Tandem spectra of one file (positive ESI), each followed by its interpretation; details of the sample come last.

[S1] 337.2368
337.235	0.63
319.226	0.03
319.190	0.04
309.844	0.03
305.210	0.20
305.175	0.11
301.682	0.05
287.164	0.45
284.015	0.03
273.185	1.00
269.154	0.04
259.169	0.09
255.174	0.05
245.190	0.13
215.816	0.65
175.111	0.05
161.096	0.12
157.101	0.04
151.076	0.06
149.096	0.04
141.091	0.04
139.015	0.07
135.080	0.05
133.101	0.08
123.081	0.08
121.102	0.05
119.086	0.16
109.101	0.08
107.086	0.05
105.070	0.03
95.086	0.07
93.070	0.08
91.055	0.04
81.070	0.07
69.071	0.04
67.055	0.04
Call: Not annotated. RT 9.9 min.

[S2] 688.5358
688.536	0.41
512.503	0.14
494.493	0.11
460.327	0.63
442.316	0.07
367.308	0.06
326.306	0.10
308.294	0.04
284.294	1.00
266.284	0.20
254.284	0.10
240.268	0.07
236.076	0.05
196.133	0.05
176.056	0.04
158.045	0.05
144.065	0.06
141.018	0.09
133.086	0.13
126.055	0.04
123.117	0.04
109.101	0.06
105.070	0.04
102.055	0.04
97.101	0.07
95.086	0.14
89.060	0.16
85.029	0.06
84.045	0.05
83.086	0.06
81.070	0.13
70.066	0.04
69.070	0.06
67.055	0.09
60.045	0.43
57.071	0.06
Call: Likely alpha-glucuronyl ceramide, CCCCCCCCCCCCCCCC(O)C(COC1OC(C(=O)O)C(O)C(O)C1O)NC(=O)CCCCCCCCCCCCC or a close isomer (C38H73NO9, [M+H]+). Estimated probability 0.70. RT 10.7 min.
Structure candidates for C38H73NO9 [M+H]+, most likely first: alpha-glucuronyl ceramide, CCCCCCCCCCCCCCCC(O)C(COC1OC(C(=O)O)C(O)C(O)C1O)NC(=O)CCCCCCCCCCCCC (70%); CCCCCCCCCCCCCCCC(O)C(NC(=O)CCCCCCCCCCCCC)C(O)C1OC(C(=O)O)C(O)C(O)C1O (3%); none of these (27%)

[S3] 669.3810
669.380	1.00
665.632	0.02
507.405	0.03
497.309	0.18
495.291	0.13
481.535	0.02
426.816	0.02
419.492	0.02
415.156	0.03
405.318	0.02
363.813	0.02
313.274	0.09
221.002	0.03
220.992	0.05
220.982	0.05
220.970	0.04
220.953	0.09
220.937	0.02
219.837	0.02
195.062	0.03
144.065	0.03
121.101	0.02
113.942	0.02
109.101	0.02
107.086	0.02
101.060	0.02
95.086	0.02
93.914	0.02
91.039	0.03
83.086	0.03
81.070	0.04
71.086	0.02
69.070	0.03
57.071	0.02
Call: Not annotated. RT 10.8 min.

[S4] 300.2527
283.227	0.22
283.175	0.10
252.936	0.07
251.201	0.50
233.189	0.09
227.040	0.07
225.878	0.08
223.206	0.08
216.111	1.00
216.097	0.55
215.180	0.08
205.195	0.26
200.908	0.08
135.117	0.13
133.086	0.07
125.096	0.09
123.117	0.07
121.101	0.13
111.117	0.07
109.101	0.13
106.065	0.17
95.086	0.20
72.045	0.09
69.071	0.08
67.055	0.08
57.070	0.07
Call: Mass differences fit NH3 to 283.227. Tentative composition C17H34NO3+. Estimated probability 0.84. RT 10.6 min.
Structure candidates for C17H30O3 [M+NH4]+, most likely first: 6-Oxabicyclo[3.1.0]hexane-2-undecanoic acid methyl ester, COC(=O)CCCCCCCCCCC1CCC2OC12 (30%); none of these (70%)

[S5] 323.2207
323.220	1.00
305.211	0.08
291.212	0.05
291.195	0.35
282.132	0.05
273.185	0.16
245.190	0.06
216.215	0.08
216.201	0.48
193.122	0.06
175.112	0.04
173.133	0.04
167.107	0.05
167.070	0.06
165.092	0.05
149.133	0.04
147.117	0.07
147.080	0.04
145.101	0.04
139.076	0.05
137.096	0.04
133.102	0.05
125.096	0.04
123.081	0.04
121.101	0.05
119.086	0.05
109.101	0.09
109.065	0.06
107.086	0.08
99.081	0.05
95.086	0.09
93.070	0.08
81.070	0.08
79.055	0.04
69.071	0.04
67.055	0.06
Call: Mass differences fit H2O to 305.211, CH4O to 291.195. RT 10.2 min.

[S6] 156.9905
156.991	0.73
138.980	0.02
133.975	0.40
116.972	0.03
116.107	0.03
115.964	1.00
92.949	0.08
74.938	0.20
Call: Reads as inorganic or metal-containing ion. Estimated probability 0.80. RT 10.1 min.

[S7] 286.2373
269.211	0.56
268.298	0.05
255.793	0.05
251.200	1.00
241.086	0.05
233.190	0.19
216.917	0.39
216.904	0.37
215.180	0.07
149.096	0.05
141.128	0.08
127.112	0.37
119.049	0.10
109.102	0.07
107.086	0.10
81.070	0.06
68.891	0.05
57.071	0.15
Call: Mass differences fit NH3 to 269.211, H2O + NH3 to 251.200. Likely formula C16H28O3 ([M+NH4]+, ion C16H32NO3+). Estimated probability 0.79. RT 9.9 min.

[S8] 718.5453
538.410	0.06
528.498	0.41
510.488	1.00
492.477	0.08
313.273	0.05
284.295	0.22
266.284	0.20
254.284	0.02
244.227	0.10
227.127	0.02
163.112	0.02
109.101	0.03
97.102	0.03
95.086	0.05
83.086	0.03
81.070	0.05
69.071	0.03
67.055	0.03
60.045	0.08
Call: Likely formula C39H75NO10 ([M+H]+, ion C39H76NO10+). Estimated probability 0.93. RT 10.5 min.
Structure candidates for C39H75NO10 [M+H]+, most likely first: CCCCCCCCCCCCCCCC(O)C(COC1OC(C(=O)OC)C(O)C(O)C1O)NC(=O)C(O)CCCCCCCCCCCC (16%); none of these (84%)

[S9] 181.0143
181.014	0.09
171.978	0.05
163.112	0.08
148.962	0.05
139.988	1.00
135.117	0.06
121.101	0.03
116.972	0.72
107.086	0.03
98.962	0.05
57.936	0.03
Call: Reads as inorganic or metal-containing ion. Estimated probability 0.80. RT 10.2 min.

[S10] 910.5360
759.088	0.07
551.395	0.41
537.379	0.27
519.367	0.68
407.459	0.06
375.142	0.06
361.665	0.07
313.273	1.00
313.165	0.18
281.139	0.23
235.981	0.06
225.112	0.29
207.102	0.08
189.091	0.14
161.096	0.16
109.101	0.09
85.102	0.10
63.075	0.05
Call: Not annotated. RT 10.9 min.

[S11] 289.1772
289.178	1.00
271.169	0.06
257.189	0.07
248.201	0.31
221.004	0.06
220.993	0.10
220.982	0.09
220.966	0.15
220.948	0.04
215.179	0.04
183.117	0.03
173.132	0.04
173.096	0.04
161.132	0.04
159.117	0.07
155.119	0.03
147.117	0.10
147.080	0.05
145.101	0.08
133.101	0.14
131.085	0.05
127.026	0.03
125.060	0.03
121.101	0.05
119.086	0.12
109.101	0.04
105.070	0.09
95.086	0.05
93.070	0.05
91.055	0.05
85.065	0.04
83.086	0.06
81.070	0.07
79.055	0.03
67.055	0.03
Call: Mass differences fit C2H2O3 to 215.179. The ion is C16H26NaO3+. This ion alone may not settle the call. Estimated probability 0.91. RT 10.0 min.

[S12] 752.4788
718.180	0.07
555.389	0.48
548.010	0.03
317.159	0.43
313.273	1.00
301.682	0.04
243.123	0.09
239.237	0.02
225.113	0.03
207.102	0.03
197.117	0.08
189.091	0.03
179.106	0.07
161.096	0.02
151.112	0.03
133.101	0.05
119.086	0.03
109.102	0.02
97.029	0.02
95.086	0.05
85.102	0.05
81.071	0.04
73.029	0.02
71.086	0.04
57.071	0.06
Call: Tentative formulas, best first: C37H70NO14+ 0.51. If right, neutral C37H66O14, [M+NH4]+. RT 10.7 min.

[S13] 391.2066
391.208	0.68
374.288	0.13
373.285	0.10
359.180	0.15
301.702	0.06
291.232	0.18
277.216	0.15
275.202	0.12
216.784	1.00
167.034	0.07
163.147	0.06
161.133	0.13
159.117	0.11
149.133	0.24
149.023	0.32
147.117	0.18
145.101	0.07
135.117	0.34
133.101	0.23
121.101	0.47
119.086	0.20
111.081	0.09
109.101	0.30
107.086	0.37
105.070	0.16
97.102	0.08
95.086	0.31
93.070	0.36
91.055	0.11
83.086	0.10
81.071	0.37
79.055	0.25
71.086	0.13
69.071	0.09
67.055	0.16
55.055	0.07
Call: Tentative composition C17H31N2O8+. The call may need more than this one scan. Estimated probability 0.51. RT 10.4 min.

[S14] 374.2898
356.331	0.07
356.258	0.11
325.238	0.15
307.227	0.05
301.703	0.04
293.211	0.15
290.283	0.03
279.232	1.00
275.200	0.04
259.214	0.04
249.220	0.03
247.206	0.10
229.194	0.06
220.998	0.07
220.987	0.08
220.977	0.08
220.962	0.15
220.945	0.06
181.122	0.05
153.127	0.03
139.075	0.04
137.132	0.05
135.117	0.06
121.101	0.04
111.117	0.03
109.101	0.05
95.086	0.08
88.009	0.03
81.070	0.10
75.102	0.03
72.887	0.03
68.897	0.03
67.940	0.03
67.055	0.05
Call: Tentative composition C20H40NO5+. Estimated probability 0.86. RT 10.5 min.

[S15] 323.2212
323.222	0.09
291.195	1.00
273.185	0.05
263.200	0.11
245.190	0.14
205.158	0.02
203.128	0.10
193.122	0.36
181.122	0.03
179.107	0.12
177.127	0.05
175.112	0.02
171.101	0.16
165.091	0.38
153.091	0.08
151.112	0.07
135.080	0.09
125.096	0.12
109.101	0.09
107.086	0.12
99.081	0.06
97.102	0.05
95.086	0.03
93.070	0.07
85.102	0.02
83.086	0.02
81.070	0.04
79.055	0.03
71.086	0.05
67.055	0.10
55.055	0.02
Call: Mass differences fit CH4O to 291.195, C2H4O2 to 263.200. Likely formula C19H30O4 ([M+H]+, ion C19H31O4+). Estimated probability 0.97. RT 10.6 min.

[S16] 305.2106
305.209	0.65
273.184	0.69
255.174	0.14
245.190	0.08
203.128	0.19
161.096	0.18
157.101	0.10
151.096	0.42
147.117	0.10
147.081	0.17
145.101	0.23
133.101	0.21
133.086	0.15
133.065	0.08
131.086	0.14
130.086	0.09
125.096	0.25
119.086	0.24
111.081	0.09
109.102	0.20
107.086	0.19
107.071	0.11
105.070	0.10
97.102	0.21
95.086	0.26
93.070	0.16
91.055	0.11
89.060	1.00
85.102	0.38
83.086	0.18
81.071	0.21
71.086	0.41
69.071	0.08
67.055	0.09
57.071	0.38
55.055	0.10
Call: Mass differences fit CH4O to 273.184. RT 10.5 min.

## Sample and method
Species named by the depositors: Synechococcus and Environmental
Mass spectrometer: Q-Exactive HF
Study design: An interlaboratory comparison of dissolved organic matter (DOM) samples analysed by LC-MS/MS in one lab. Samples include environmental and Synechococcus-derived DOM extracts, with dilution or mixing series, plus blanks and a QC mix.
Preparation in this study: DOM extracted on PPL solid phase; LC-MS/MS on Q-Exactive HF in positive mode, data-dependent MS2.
Method: Q-Exactive HF, positive mode, MS2
Project: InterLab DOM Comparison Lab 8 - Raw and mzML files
Tags: InterLab DOM Samples
MassIVE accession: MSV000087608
